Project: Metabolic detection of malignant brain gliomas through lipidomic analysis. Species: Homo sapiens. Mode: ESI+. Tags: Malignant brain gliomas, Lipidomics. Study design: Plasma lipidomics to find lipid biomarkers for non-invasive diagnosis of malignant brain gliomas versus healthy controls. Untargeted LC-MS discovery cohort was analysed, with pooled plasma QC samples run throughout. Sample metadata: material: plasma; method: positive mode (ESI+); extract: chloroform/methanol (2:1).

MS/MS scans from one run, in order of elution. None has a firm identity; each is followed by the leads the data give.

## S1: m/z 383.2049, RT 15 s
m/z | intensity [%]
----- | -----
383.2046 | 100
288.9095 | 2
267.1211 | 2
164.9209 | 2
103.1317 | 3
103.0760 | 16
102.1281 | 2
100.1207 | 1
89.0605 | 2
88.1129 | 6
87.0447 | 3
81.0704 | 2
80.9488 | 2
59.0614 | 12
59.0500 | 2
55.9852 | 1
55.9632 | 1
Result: [M+Na]+ of C18H32O7; best candidate, uncertain: Tributyl citrate, CCCCOC(=O)CC(O)(CC(=O)OCCCC)C(=O)OCCCC.

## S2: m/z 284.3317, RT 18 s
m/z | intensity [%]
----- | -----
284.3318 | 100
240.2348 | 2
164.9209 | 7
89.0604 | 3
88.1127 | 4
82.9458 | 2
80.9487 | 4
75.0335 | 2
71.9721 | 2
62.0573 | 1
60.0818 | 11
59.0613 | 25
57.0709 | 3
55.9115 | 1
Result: Composition C19H42N+; not identified further.

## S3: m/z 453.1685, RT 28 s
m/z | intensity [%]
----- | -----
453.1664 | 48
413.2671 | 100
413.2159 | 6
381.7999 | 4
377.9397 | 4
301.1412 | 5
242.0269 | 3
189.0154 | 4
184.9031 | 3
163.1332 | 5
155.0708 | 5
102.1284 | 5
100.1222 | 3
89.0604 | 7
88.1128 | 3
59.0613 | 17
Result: Fragments with one fitting formula: 89.0604 C4H9O2+, 59.0613 C2H7N2+. No formula scored well. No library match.

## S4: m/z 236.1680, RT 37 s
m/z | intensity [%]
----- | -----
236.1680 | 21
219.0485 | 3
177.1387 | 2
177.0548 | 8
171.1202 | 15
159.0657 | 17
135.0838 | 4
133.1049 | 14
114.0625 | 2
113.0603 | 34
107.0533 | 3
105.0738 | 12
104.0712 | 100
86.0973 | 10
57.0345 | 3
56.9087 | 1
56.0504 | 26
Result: Formula candidates: C11H26NO2S+ 0.68. If right, neutral C11H25NO2S, [M+H]+. If C11H26NO2S+: fragment formulas: 171.1202 C10H19S+, 133.1049 C7H17S+, 113.0603 C6H9O2+, 104.0712 C4H10NO2+, 86.0973 C5H12N+, 56.0504 C3H6N+. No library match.

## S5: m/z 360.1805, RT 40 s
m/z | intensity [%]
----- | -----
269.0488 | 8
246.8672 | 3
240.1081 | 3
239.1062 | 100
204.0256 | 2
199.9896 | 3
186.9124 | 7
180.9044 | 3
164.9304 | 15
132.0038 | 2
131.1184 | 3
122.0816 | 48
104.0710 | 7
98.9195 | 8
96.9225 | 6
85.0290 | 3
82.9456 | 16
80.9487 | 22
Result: Fragments with one fitting formula: 122.0816 C4H12NO3+, 104.0710 C4H10NO2+. No formula scored well. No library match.

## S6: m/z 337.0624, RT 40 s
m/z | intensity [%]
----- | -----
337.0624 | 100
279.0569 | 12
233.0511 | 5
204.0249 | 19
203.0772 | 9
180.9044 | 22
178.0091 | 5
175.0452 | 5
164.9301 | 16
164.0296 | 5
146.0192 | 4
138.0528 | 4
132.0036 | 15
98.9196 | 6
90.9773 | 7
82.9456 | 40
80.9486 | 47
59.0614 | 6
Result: Likely inorganic or metal-containing ion. Confidence 0.80.

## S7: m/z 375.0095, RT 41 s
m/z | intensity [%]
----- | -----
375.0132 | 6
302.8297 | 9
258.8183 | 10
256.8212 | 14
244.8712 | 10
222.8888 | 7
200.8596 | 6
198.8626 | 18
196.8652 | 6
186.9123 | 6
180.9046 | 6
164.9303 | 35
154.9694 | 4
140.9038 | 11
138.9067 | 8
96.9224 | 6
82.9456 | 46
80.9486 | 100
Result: Likely inorganic or metal-containing ion. Confidence 0.80.

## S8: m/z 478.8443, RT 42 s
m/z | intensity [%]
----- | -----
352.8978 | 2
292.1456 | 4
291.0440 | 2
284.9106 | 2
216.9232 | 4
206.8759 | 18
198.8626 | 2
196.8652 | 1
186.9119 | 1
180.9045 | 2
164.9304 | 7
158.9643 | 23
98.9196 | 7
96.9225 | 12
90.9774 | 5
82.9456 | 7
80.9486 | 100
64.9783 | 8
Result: Likely inorganic or metal-containing ion. Confidence 0.80.

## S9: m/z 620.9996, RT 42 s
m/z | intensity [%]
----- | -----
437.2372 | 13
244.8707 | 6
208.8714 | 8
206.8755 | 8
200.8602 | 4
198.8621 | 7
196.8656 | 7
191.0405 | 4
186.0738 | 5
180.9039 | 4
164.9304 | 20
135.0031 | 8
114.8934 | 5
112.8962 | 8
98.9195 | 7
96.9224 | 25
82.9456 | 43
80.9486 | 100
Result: Likely inorganic or metal-containing ion. Confidence 0.65.

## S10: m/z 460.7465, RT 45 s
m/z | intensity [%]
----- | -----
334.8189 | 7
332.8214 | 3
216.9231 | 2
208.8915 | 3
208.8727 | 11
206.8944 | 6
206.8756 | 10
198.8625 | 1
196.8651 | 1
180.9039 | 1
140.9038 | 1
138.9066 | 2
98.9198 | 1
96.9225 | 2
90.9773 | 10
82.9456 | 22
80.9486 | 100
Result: Likely inorganic or metal-containing ion. Confidence 0.80.

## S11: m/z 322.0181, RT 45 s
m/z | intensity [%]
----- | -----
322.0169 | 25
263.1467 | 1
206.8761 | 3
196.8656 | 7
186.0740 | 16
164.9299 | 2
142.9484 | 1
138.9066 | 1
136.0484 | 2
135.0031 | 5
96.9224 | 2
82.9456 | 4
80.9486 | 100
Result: Likely inorganic or metal-containing ion. Confidence 0.80.

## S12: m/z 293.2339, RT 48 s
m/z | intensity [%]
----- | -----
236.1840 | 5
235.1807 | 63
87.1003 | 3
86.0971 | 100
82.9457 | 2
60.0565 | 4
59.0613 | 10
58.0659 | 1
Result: Fragments with one fitting formula: 86.0971 C5H12N+, 59.0613 C2H7N2+. No formula scored well. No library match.

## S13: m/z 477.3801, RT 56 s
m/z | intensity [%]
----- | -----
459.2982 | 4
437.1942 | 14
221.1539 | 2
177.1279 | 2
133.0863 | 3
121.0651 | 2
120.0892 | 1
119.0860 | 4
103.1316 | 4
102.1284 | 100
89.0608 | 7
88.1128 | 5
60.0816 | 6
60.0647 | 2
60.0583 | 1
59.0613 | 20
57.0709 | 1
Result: Best ion formula, uncertain: C26H53O7+. Another ion of the same compound would help confirm this. Some main peaks are unassigned, so the spectrum may be mixed.

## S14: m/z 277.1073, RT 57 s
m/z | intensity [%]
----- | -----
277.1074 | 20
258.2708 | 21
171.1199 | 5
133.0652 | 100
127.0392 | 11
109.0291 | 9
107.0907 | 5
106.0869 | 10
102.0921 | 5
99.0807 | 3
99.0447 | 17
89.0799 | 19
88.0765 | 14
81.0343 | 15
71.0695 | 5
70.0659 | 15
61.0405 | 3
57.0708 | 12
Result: Fragments with one fitting formula: 109.0291 C6H5O2+, 106.0869 C4H12NO2+, 99.0447 C5H7O2+, 88.0765 C4H10NO+, 81.0343 C5H5O+, 70.0659 C4H8N+, 57.0708 C4H9+. No formula scored well. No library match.

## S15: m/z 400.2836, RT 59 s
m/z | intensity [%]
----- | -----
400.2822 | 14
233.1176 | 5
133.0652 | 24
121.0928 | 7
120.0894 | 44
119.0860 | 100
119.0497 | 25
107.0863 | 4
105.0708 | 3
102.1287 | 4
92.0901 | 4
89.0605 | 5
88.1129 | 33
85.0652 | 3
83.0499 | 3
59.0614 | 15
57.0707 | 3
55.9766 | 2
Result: Ion C20H43KNO4+, likely [M+K]+ of C20H43NO4; structure open. Likely class: Organonitrogen compounds. Another ion of the same compound would help confirm this. Confidence 0.82.
Fragment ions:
- 88.1129 C5H14N+
- 102.1287 C6H16N+
- 119.0860 C9H11+
- 400.2822 C20H43KNO4+ (precursor)

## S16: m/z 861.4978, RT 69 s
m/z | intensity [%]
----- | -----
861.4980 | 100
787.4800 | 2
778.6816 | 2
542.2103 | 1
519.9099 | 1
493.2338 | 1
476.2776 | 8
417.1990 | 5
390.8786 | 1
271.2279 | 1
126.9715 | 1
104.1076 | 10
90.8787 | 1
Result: Best ion formula, uncertain: C42H78KO15+. Another ion of the same compound would help confirm this.

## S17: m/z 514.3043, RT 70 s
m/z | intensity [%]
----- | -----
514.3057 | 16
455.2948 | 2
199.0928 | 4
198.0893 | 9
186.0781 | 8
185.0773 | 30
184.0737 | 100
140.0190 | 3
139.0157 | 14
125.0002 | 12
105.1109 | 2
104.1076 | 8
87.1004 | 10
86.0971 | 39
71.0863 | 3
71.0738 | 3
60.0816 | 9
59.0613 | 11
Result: Tentatively the lipid LPC 15:1;O2 or its isomer PC O-15:1;O2 (C23H46NO9P, [M+H]+). What was isolated is the M+2 isotope of that ion. Confidence 0.53.

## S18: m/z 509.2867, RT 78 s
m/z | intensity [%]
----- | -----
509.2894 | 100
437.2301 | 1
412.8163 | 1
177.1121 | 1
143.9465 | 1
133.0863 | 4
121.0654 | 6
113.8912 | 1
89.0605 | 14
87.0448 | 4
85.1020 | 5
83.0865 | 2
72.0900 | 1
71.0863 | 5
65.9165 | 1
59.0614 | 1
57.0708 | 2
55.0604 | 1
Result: Best ion formula, uncertain: C26H46KO7+. Another ion of the same compound would help confirm this. Confidence 0.68.
Fragment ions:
- 57.0708 C4H9+
- 71.0863 C5H11+
- 83.0865 C6H11+
- 85.1020 C6H13+
- 87.0448 C4H7O2+
- 121.0654 C8H9O+
- 509.2894 C26H46KO7+ (precursor)

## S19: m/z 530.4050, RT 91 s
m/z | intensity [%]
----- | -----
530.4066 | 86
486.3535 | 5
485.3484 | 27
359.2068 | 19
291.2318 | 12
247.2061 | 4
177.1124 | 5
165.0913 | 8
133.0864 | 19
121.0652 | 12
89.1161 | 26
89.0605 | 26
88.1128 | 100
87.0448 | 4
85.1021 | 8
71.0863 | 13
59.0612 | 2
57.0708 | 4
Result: Best ion formula, uncertain: C29H56NO7+. Confidence 0.61.
Fragment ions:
- 71.0863 C5H11+
- 85.1021 C6H13+
- 87.0448 C4H7O2+
- 121.0652 C8H9O+
- 165.0913 C10H13O2+
- 359.2068 C18H31O7+
- 485.3484 C27H49O7+ (C2H7N lost)
- 530.4066 C29H56NO7+ (precursor)

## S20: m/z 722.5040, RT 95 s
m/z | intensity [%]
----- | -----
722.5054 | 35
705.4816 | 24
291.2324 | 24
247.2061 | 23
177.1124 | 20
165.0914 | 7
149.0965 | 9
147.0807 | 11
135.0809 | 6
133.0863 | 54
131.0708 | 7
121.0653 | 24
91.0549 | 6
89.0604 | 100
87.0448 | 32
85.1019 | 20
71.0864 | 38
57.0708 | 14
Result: [M+NH4]+ of C37H68O12; a weak lead is CCCCCCCCCc1ccc(OCCOCCOCCOCCOCCOCCOCCOCCOCCOCCOCCO)cc1 or something close to it. Likely class: Phenol ethers. Confidence 0.52.
Candidates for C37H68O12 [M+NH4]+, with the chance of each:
- CCCCCCCCCc1ccc(OCCOCCOCCOCCOCCOCCOCCOCCOCCOCCOCCO)cc1: 0.37
- CCCCCCC(C)(C)c1ccc(OCCOCCOCCOCCOCCOCCOCCOCCOCCOCCOCCO)cc1: 0.11
- CCC(C)CCC(CC)c1ccc(OCCOCCOCCOCCOCCOCCOCCOCCOCCOCCOCCO)cc1: 0.06
- something else: 0.46
Fragment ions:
- 57.0708 C4H9+
- 71.0864 C5H11+
- 85.1019 C6H13+
- 87.0448 C4H7O2+
- 89.0604 C4H9O2+
- 91.0549 C7H7+
- 121.0653 C8H9O+
- 131.0708 C6H11O3+
- 133.0863 C6H13O3+
- 135.0809 C9H11O+
- 147.0807 C10H11O+
- 149.0965 C10H13O+
- 165.0914 C10H13O2+
- 177.1124 C8H17O4+
- 247.2061 C17H27O+
- 291.2324 C19H31O2+
- 705.4816 C37H69O12+ (NH3 lost)
- 722.5054 C37H72NO12+ (precursor)

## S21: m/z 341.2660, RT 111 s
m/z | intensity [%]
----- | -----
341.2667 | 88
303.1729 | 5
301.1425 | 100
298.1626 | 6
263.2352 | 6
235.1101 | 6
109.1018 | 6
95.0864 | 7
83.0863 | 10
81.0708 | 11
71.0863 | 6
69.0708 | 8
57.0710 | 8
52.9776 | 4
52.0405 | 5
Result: Fragments with one fitting formula: 109.1018 C8H13+, 95.0864 C7H11+, 83.0863 C6H11+, 81.0708 C6H9+, 71.0863 C5H11+, 69.0708 C5H9+. No formula scored well. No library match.

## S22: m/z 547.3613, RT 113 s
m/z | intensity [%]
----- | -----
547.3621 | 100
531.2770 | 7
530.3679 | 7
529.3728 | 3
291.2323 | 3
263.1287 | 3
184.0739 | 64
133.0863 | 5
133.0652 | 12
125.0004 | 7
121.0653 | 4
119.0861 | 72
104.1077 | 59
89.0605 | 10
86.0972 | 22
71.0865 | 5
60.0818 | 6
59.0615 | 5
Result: Fragments with one fitting formula: 121.0653 C8H9O+, 119.0861 C9H11+, 104.1077 C5H14NO+, 89.0605 C4H9O2+, 86.0972 C5H12N+, 71.0865 C5H11+, 60.0818 C3H10N+. No formula scored well. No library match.

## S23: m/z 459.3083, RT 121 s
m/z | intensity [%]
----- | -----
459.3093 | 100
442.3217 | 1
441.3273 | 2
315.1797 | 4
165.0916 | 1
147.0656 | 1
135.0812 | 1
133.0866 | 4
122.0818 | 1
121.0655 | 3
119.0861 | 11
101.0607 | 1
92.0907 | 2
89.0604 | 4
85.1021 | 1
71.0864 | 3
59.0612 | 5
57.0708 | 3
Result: Fragments with one fitting formula: 135.0812 C9H11O+, 133.0866 C6H13O3+, 122.0818 C4H12NO3+, 121.0655 C8H9O+, 119.0861 C9H11+, 101.0607 C5H9O2+, 89.0604 C4H9O2+, 85.1021 C6H13+, 71.0864 C5H11+, 59.0612 C2H7N2+, 57.0708 C4H9+. Formula candidates: C23H43N2O7+ 0.14. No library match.

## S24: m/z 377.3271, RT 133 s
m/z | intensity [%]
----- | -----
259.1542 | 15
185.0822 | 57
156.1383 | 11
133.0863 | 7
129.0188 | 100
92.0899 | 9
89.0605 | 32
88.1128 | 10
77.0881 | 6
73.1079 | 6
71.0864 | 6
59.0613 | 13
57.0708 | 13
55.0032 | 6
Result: Ion C21H45O5+, likely [M+H]+ of C21H44O5; structure open.

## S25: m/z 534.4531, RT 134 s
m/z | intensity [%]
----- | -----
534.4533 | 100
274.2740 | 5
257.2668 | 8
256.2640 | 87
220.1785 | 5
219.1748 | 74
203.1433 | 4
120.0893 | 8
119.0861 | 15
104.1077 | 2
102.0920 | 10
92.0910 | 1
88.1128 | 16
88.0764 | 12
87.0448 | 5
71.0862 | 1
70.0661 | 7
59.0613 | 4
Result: Formula candidates: C33H60NO4+ 0.89. If C33H60NO4+: assigned ions: 256.2640 C16H34NO+, 219.1748 C15H23O+, 203.1433 C14H19O+, 119.0861 C9H11+, 102.0920 C5H12NO+, 88.1128 C5H14N+, 88.0764 C4H10NO+, 87.0448 C4H7O2+, 70.0661 C4H8N+. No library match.
